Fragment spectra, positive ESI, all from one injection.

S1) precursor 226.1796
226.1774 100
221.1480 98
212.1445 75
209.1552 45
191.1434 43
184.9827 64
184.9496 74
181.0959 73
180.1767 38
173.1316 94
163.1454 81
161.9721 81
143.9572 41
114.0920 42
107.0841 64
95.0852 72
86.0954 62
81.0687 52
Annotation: The ion is C13H24NO2+. Some main peaks are unassigned, so the spectrum may be mixed. Retention 6.7 min.

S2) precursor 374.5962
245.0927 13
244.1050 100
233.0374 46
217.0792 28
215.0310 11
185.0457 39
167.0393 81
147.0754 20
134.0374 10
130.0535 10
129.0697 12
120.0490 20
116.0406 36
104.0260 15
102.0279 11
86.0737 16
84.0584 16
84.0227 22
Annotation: Fragments with one fitting formula: 147.0754 C5H11N2O3+, 129.0697 C10H9+. Retention 2.4 min.

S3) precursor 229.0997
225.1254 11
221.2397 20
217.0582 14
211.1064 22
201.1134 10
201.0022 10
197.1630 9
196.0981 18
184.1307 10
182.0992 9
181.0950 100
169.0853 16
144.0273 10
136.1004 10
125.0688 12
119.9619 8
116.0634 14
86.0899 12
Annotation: Ion formula probably C10H17N2O2S+. This spectrum alone may not be enough to confirm it. Some main peaks are unassigned, so the spectrum may be mixed. Retention 3.8 min.

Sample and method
Organism: Escherichia coli
Acquired on: maXis 4G
Material: culture supernatant
Medium: tryptic soy broth
Extract: solid-phase extraction, methanol eluate
Project: AMG Bloom Attack
Tags: bacteria, cultures, bloom
Repository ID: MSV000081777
